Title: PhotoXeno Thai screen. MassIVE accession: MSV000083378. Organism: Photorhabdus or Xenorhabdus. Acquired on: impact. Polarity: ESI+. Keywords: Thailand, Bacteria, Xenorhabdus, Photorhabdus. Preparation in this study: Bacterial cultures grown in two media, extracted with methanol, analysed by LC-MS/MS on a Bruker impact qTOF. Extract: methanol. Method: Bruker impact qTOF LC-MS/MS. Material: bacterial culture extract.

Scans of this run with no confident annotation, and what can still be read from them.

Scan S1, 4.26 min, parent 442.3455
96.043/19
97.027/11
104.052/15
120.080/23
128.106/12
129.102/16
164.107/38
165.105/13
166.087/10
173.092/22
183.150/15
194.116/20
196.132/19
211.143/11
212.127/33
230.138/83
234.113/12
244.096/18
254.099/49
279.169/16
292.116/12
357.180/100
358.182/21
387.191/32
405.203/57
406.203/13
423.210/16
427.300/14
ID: Formula: undetermined. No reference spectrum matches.

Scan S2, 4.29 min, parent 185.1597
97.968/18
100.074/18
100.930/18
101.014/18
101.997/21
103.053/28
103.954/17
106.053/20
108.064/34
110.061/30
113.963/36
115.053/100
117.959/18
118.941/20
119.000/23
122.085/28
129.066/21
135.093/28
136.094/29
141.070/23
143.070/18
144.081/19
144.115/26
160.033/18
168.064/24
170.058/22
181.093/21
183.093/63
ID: Formula: undetermined. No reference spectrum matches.

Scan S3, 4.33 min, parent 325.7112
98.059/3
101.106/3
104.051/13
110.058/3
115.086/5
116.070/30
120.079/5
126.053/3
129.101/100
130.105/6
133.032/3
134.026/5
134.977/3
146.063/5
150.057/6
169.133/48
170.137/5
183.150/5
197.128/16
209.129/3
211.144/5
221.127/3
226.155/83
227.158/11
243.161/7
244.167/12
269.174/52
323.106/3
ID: Low-mass fragments fit 116.070 C5H10NO2+, 115.086 C5H11N2O+. Formula: undetermined. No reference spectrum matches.

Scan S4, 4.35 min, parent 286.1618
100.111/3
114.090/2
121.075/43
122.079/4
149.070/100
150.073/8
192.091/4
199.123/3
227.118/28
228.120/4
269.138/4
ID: Tentative composition C15H20N5O+. This scan alone may not settle the call.

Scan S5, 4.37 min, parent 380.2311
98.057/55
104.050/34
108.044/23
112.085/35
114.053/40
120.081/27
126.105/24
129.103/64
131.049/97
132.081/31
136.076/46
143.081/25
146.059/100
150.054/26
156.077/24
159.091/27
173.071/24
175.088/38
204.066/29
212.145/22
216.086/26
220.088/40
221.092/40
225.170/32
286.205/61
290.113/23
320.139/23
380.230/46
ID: Candidate ion formulas, none certain: C23H30N3O2+, score 0.57. If right, neutral C23H29N3O2, [M+H]+. If C23H30N3O2+: peaks explained: 146.059 C9H8NO+, 131.049 C9H7O+. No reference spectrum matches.

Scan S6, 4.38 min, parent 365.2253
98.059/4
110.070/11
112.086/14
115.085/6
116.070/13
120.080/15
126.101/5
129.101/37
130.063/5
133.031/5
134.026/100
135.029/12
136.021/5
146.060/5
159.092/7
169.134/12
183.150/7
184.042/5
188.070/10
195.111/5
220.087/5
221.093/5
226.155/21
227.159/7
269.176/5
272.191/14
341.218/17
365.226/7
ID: Low-mass fragments fit 116.070 C5H10NO2+, 115.085 C5H11N2O+. Formula: undetermined. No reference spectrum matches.

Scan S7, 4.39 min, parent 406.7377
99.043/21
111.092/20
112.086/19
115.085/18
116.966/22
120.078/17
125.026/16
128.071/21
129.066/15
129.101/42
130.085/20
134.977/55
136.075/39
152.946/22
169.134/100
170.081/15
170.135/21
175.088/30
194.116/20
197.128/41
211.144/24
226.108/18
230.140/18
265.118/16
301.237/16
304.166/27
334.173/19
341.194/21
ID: Low-mass fragments fit 115.085 C5H11N2O+, 111.092 C6H11N2+. Formula: undetermined. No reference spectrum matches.

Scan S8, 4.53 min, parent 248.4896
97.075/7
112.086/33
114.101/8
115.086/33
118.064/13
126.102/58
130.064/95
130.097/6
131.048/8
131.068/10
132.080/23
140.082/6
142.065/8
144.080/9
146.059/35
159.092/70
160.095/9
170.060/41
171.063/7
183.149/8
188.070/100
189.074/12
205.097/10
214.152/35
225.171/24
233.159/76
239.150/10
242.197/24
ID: Formula: undetermined. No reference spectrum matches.

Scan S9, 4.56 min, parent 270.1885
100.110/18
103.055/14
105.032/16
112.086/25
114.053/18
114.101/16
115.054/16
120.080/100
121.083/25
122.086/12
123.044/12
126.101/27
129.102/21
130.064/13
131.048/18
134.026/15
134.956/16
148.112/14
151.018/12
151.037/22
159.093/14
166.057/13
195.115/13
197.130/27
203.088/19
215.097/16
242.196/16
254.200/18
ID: Losses from the precursor: CO to 242.196. Low-mass fragments fit 100.110 C6H14N+. Formula: undetermined. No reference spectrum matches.

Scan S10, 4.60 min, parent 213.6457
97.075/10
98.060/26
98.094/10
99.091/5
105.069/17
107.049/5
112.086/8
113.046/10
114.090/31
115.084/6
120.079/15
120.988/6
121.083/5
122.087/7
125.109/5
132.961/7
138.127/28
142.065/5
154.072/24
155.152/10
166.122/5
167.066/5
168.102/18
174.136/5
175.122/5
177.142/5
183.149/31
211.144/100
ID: Formula: undetermined. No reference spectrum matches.

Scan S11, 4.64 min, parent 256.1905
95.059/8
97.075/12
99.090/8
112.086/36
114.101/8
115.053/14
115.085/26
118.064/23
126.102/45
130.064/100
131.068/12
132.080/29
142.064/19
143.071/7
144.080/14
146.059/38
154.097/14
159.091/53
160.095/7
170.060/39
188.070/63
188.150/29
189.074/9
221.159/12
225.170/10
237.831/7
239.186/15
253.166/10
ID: Formula: undetermined. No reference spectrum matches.

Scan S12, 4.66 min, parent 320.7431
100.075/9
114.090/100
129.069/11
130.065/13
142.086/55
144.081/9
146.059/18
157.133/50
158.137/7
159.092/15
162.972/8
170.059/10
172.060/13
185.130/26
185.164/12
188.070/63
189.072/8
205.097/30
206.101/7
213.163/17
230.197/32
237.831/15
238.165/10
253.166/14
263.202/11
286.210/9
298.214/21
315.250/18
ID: Formula: undetermined. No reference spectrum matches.

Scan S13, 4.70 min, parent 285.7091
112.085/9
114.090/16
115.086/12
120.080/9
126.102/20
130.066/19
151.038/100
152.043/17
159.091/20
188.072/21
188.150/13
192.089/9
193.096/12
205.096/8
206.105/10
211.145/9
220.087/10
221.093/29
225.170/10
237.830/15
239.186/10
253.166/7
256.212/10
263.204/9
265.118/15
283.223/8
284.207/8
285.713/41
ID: Formula: undetermined. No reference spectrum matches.

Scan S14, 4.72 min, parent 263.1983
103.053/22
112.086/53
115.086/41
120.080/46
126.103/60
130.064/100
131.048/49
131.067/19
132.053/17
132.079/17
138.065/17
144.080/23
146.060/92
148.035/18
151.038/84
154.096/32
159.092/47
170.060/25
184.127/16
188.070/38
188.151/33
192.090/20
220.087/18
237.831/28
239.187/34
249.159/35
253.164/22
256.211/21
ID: Low-mass fragments fit 115.086 C5H11N2O+. Formula: undetermined. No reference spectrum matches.

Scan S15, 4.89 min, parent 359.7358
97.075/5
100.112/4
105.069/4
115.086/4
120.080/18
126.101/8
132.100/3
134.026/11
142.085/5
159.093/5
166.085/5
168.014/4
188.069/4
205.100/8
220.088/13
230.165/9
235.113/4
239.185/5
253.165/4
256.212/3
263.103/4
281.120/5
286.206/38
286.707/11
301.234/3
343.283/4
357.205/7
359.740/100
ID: Low-mass fragments fit 115.086 C5H11N2O+, 100.112 C6H14N+. Formula: undetermined. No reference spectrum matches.

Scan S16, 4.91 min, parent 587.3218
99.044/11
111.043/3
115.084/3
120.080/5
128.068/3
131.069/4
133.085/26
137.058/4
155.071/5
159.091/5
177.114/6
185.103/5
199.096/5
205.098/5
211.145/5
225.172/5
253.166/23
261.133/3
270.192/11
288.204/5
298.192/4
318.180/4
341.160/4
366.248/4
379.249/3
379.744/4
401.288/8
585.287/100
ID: Tentative composition C26H51O14+. This scan alone may not settle the call.

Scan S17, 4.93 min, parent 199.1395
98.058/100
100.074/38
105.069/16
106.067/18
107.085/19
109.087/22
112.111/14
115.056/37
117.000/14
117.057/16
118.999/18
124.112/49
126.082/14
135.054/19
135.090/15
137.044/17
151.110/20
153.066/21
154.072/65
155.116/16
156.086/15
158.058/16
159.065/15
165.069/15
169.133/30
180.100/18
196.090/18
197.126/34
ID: Formula: undetermined. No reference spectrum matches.

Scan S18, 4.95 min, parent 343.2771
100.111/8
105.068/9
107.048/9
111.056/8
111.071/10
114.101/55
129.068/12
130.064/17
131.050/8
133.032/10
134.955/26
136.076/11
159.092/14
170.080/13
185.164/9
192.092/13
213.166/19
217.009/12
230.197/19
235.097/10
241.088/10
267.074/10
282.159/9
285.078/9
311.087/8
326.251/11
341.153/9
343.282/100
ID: Losses from the precursor: NH3 to 326.251. Tentative composition C16H35N6O2+. This scan alone may not settle the call.

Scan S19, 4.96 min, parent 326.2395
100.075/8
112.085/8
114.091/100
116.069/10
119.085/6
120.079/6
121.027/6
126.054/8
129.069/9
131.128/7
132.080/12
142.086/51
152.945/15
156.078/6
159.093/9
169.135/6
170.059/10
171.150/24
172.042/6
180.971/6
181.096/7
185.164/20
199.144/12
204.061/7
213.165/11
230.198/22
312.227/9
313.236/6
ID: Low-mass fragments fit 171.150 C9H19N2O+, 131.128 C5H15N4+, 116.069 C5H10NO2+. Candidate ion formulas, none certain: C17H32N3O3+, score 0.09. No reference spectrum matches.
